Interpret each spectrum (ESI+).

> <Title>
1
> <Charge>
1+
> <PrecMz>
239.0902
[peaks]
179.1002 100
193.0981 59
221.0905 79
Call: The ion is C12H15O5+. This scan alone may not settle the call. Some main peaks are unassigned, so the spectrum may be mixed. RT = 10.3 min

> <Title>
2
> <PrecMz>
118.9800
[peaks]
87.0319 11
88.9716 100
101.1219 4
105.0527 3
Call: Likely inorganic or metal-containing ion. This scan alone may not settle the call. RT = 10.3 min

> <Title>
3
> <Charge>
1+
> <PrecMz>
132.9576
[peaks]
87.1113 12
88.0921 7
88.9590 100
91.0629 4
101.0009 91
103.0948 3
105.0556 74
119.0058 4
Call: Likely inorganic or metal-containing ion. This scan alone may not settle the call. RT = 10.3 min

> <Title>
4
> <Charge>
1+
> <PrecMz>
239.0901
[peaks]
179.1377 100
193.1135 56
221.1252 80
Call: Ion formula probably C12H15O5+. This scan alone may not settle the call. Some main peaks are unassigned, so the spectrum may be mixed. RT = 10.3 min

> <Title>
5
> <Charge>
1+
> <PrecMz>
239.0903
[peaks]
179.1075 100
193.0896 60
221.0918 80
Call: Ion formula probably C12H15O5+. This scan alone may not settle the call. Some main peaks are unassigned, so the spectrum may be mixed. RT = 10.3 min

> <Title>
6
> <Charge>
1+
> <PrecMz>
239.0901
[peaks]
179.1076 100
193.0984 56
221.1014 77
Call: Ion formula probably C12H15O5+. This scan alone may not settle the call. Some main peaks are unassigned, so the spectrum may be mixed. RT = 10.3 min

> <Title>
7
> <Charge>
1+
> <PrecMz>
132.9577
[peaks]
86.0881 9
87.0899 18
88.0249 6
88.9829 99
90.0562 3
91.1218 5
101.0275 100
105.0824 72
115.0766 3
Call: Likely inorganic or metal-containing ion. This scan alone may not settle the call. RT = 10.2 min

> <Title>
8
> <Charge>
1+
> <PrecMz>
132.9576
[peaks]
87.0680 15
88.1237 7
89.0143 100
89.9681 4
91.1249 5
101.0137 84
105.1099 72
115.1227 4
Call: Likely inorganic or metal-containing ion. This scan alone may not settle the call. RT = 10.3 min

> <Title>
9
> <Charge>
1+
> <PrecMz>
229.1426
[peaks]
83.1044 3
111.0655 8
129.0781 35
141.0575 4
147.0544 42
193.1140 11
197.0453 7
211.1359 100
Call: Ion C12H21O4+, likely [M+H]+ of C12H20O4; structure open. RT = 10.3 min

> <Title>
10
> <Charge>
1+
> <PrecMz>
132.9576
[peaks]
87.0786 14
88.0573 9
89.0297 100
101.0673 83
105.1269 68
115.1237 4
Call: Likely inorganic or metal-containing ion. This scan alone may not settle the call. RT = 10.3 min

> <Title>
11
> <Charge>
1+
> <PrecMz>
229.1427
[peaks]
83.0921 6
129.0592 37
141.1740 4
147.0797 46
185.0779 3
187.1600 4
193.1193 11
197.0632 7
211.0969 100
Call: Ion formula probably C12H21O4+. This scan alone may not settle the call. Some main peaks are unassigned, so the spectrum may be mixed. RT = 10.3 min

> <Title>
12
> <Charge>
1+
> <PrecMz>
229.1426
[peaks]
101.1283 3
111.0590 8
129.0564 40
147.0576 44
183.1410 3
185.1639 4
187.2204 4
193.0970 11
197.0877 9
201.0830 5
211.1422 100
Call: Ion formula probably C12H21O4+. This scan alone may not settle the call. Some main peaks are unassigned, so the spectrum may be mixed. RT = 10.3 min

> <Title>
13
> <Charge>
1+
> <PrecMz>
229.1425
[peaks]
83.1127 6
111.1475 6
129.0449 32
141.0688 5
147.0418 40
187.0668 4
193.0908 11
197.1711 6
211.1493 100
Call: Ion formula probably C12H21O4+. This scan alone may not settle the call. Some main peaks are unassigned, so the spectrum may be mixed. RT = 10.3 min

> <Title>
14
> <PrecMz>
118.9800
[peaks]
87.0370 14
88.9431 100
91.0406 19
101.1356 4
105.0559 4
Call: Likely inorganic or metal-containing ion. This scan alone may not settle the call. RT = 10.3 min

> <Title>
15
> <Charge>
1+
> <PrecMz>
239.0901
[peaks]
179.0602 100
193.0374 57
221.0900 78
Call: The ion is C12H15O5+. This scan alone may not settle the call. Some main peaks are unassigned, so the spectrum may be mixed. RT = 10.3 min

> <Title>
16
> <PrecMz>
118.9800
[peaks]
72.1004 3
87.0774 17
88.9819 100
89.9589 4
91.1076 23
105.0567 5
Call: Likely inorganic or metal-containing ion. This scan alone may not settle the call. RT = 10.3 min

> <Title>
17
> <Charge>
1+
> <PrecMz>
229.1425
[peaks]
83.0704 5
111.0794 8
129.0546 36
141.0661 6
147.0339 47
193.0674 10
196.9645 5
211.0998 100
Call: Ion formula probably C12H21O4+. This scan alone may not settle the call. Some main peaks are unassigned, so the spectrum may be mixed. RT = 10.3 min

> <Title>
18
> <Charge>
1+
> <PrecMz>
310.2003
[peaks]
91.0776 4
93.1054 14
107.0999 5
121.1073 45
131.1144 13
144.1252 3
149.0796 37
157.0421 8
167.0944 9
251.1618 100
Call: Ion formula probably C15H29NNaO4+. Another ion of the same compound would help confirm this. RT = 10.3 min.
Peak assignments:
  149.0796 = C6H13O4+ loss of C9H16NNa

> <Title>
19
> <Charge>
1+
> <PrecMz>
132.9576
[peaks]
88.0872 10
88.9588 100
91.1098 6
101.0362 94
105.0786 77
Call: Likely inorganic or metal-containing ion. This scan alone may not settle the call. RT = 10.3 min

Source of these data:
Sample origin: Homo sapiens
MS platform: LTQ Orbitrap Velos (Thermo Scientific)
Preparation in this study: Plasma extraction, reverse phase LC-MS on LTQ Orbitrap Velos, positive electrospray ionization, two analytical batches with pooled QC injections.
Material: maternal plasma
Study: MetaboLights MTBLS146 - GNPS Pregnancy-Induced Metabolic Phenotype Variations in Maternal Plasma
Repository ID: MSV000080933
